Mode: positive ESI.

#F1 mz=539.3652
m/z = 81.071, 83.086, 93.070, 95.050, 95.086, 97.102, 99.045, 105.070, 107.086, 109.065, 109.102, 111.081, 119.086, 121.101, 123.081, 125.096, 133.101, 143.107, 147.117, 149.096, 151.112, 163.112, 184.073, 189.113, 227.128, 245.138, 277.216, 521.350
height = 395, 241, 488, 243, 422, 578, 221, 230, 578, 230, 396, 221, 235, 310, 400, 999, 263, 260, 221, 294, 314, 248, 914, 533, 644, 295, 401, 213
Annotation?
Small ions: 107.086 C8H11+, 97.102 C7H13+, 93.070 C7H9+. RT = 271 s

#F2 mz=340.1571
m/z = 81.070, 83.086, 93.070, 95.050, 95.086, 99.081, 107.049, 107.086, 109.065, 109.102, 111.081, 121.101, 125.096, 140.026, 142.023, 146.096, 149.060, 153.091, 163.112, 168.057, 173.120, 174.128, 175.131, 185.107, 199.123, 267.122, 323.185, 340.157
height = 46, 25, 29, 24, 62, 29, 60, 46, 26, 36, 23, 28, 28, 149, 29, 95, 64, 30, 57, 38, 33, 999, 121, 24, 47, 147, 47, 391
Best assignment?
Tentative composition C20H23ClN3+. RT = 280 s.
Ranked candidates for C20H23ClN3 [M]+: CC[N+]1=C(C=NN(C)c2ccc(Cl)cc2)C(C)(C)c2ccccc21: 0.31 | other: 0.69

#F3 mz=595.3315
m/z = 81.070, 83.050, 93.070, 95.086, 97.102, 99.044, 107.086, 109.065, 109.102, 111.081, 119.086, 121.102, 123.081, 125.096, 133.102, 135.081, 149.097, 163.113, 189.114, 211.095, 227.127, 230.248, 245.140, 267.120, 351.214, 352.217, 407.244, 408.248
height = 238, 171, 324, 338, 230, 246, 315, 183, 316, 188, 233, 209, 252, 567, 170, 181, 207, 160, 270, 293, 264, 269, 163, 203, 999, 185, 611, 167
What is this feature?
Small ions: 109.102 C8H13+, 95.086 C7H11+, 93.070 C7H9+. RT = 285 s

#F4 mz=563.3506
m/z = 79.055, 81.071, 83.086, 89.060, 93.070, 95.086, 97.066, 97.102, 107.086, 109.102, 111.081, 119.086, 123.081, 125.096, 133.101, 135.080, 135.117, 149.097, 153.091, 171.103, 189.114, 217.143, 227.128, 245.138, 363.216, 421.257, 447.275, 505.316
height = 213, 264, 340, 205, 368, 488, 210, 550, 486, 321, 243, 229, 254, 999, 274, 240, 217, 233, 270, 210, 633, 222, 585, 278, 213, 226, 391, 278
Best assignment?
Small ions: 107.086 C8H11+, 97.102 C7H13+, 95.086 C7H11+. Tentative formulas, best first: C32H52O6P+ (96% of fragment height). RT = 292 s

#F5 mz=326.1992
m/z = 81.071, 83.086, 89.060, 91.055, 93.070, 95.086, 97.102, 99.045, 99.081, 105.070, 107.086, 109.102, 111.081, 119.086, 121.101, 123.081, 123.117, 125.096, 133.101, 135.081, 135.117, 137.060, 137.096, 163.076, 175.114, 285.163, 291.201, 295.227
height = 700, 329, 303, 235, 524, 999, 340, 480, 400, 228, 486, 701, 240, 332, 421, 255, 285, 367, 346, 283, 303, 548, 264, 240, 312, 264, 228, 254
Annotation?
Small ions: 109.102 C8H13+, 95.086 C7H11+, 81.071 C6H9+. Tentative formulas, best first: C14H32NO5S+ (96% of fragment height). RT = 296 s

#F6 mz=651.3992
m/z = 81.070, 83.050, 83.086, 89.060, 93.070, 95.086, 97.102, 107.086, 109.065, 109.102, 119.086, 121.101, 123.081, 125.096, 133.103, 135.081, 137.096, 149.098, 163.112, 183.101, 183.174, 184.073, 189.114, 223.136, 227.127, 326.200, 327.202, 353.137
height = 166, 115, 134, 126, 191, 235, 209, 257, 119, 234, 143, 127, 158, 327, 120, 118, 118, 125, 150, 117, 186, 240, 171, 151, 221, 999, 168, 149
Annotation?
Small ions: 109.102 C8H13+, 107.086 C8H11+, 95.086 C7H11+. Tentative formulas, best first: C38H55N2O7+ (96% of fragment height). RT = 296 s

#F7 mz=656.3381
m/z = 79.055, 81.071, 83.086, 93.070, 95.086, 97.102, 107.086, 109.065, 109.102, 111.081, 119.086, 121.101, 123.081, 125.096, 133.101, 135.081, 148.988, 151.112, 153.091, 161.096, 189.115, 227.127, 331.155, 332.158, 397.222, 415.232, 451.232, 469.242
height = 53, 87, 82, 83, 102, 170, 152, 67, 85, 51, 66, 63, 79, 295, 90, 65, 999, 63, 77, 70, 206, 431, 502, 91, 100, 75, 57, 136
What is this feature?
Small ions: 107.086 C8H11+, 97.102 C7H13+, 95.086 C7H11+. RT = 297 s

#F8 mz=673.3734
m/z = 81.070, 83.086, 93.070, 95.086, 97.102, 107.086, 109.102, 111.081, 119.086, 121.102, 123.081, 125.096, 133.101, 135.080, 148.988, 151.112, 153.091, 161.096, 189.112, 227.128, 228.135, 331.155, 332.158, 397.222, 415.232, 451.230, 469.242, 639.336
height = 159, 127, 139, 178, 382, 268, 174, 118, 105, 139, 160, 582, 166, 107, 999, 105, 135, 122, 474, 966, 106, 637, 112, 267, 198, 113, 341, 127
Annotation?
Small ions: 107.086 C8H11+, 97.102 C7H13+, 95.086 C7H11+. RT = 297 s

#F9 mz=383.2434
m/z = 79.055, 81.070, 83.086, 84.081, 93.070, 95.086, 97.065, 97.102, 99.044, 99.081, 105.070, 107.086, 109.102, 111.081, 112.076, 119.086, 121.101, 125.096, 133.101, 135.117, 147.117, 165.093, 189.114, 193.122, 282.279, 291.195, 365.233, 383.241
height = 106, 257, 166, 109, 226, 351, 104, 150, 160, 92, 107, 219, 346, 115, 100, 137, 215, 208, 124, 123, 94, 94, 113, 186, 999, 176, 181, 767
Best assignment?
Losses from the precursor: H2O to 365.233. Small ions: 109.102 C8H13+, 95.086 C7H11+, 81.070 C6H9+. RT = 301 s

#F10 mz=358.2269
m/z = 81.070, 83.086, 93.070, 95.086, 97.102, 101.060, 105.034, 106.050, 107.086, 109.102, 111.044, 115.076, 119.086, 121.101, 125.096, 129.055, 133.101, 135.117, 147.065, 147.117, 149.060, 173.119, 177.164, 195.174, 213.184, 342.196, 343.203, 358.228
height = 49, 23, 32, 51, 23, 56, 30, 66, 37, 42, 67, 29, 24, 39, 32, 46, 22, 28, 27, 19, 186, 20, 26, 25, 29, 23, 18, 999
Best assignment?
Small ions: 111.044 C6H7O2+, 106.050 C3H8NO3+, 101.060 C5H9O2+. RT = 301 s

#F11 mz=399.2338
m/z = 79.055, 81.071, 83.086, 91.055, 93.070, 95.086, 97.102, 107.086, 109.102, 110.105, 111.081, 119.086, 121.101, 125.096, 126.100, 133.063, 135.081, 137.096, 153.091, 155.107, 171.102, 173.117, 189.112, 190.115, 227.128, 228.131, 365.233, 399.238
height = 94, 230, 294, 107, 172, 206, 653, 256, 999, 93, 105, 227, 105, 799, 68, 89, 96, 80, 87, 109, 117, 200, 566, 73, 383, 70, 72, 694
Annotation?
Small ions: 109.102 C8H13+, 97.102 C7H13+, 83.086 C6H11+. Tentative formulas, best first: C19H36NaO7+ (97% of fragment height). RT = 302 s

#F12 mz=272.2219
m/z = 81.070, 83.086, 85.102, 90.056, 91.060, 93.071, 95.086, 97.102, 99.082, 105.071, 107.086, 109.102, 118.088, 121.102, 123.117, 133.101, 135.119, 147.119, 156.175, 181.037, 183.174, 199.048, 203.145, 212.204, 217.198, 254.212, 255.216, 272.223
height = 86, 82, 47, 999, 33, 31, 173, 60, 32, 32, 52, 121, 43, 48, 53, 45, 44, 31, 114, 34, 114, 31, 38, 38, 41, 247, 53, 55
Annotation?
Losses from the precursor: H2O to 254.212. Ion C15H30NO3+, likely [M+H]+ of C15H29NO3; structure open. Class: Carboxylic acids and derivatives. RT = 303 s.
Ranked candidates for C15H29NO3 [M+H]+: 2-(dodecanoylamino)propanoic acid, CCCCCCCCCCCC(=O)NC(C)C(=O)O: 0.20 | 3-(dodecanoylamino)propanoic acid, CCCCCCCCCCCC(=O)NCCC(=O)O: 0.11 | N-Dodecanoyl-N-methylglycine, CCCCCCCCCCCC(=O)N(C)CC(=O)O: 0.03 | other: 0.66

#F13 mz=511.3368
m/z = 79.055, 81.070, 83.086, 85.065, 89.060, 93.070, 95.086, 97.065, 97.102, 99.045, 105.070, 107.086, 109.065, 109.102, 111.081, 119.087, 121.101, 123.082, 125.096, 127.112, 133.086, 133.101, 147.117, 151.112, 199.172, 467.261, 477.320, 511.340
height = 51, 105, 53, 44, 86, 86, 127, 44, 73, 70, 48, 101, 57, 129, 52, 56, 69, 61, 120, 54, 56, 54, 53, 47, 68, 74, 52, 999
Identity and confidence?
Small ions: 109.102 C8H13+, 95.086 C7H11+, 81.070 C6H9+. RT = 307 s

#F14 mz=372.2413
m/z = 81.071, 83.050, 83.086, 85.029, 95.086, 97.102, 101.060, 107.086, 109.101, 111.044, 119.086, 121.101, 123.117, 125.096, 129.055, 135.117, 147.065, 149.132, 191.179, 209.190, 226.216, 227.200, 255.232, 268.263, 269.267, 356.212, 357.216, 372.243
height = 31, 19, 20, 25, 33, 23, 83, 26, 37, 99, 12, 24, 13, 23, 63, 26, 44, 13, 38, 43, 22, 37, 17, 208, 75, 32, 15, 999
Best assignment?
Tentative composition C16H38NO6S+. A better scan would help confirm this. RT = 311 s

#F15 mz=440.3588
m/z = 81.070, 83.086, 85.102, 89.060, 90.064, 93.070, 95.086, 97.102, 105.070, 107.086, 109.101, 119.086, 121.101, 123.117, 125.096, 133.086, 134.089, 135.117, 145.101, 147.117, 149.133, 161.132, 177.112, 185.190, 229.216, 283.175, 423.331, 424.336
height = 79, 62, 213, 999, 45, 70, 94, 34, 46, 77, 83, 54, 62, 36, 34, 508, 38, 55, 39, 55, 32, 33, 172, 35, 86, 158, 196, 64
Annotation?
Tentatively CCCCCCCCCCOCCOCCOCCOCCOCCOCCO or a related isomer (C22H46O7, [M+NH4]+). Class: Organooxygen compounds. RT = 315 s.
Ranked candidates for C22H46O7 [M+NH4]+: CCCCCCCCCCOCCOCCOCCOCCOCCOCCO: 0.45 | CC(C)CCCCCCCOCCOCCOCCOCCOCCOCCO: 0.06 | other: 0.49

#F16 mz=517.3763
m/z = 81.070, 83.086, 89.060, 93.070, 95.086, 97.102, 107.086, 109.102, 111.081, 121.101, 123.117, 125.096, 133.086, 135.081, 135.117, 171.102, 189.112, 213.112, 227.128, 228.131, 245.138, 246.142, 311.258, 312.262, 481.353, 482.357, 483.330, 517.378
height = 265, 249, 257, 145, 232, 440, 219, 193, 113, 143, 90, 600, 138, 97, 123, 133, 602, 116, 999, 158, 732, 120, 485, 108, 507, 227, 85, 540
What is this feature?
Small ions: 97.102 C7H13+, 89.060 C4H9O2+, 81.070 C6H9+. Often a marker: 89.060 (polyethylene glycol unit); isomers are possible. RT = 322 s

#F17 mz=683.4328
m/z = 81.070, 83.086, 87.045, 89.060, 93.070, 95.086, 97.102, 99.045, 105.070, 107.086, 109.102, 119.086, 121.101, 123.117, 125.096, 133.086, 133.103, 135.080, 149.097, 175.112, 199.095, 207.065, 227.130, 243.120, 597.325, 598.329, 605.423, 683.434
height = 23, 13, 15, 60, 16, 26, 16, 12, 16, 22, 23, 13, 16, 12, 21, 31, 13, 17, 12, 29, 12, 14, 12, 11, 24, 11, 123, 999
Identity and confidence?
Tentative composition C35H64NaO11+. Another ion of the same compound would help confirm this. RT = 325 s

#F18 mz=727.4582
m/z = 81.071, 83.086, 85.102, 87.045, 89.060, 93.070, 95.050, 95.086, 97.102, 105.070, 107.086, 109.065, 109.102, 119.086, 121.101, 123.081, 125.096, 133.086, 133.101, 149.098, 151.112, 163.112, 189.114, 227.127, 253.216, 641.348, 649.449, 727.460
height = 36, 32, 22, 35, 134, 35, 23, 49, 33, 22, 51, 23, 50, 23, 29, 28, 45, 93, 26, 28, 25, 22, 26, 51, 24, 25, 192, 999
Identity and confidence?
Tentative composition C37H68NaO12+. Another ion of the same compound would help confirm this. RT = 326 s

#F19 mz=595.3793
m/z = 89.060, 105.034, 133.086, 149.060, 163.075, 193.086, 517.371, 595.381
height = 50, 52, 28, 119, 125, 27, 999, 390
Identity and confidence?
Tentative composition C31H56NaO9+. Another ion of the same compound would help confirm this. RT = 327 s

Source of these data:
Source: Homo sapiens
Instrument: Q Exactive
Preparation in this study: Swabs extracted in solvent and analysed by LC-MS/MS on a Q Exactive.
Area: left
Material: skin swab
Data set: MS Group 3 through 3
Accession: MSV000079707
